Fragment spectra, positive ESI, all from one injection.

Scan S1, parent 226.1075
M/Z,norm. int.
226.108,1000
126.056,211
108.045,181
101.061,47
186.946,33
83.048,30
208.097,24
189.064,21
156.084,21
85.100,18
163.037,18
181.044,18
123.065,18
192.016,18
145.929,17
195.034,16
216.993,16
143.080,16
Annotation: C11H16NO4+; most likely C11H15NO4 as [M+H]+. No structure assigned. Elutes at 31 s.

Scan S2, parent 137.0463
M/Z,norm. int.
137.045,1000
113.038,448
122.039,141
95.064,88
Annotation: Tentative composition C5H5N4O+. A better scan would help confirm this. Elutes at 35 s.

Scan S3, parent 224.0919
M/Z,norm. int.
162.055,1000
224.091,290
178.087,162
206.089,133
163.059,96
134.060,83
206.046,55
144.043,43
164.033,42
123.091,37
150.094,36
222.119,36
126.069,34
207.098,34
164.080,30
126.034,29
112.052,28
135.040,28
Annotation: Tentative composition C11H14NO4+. This spectrum alone may not be enough to confirm it. Elutes at 40 s.
Chance of each structure for C11H13NO4 [M+H]+: 2-(carboxymethylamino)-3-phenylpropanoic acid, O=C(O)CNC(Cc1ccccc1)C(=O)O, p=11%; not listed, p=89%

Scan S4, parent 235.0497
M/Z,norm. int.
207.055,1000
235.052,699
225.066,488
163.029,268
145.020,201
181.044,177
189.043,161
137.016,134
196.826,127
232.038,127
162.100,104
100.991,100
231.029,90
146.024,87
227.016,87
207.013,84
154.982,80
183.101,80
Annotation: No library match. No confident formula. Neutral losses: CO to 207.055. Elutes at 32 s.

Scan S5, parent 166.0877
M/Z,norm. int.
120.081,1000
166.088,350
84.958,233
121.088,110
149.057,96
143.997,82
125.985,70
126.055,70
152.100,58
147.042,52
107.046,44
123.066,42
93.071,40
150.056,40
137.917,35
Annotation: The ion is C9H12NO2+. Elutes at 42 s.
Chance of each structure: Cinnamic acid, O=C(O)C=Cc1ccccc1 as [M+NH4]+, p=23%; Phenylalanine, NC(Cc1ccccc1)C(=O)O as [M+H]+, p=4%; not listed, p=73%

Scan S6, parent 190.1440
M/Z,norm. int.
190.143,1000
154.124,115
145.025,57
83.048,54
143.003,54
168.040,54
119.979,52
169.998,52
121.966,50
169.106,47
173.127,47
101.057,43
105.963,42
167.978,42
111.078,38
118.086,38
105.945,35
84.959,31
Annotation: Tentative composition C9H20NO3+. A better scan would help confirm this. Elutes at 31 s.

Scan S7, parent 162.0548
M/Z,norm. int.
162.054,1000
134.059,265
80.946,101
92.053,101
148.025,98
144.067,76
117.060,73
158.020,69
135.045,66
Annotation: C9H8NO2+; most likely C9H7NO2 as [M+H]+. No structure assigned. Elutes at 37 s.

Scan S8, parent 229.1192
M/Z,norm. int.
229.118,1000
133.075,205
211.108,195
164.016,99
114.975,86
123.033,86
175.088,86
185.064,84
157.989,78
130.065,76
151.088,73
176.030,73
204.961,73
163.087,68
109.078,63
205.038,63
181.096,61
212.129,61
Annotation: Tentative composition C10H17N2O4+. A better scan would help confirm this. Elutes at 34 s.

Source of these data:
Source: Homo sapiens
Instrument: maXis impact HD
Study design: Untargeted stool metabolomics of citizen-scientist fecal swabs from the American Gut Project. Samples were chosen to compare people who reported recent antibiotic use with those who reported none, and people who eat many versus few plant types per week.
Extract: 90% ethanol-water
Method: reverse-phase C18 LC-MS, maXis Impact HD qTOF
Material: stool (fecal swab)
Study: American Gut Phase 1 - Metabolomics
Keywords: human, stool, fecal, metabolome
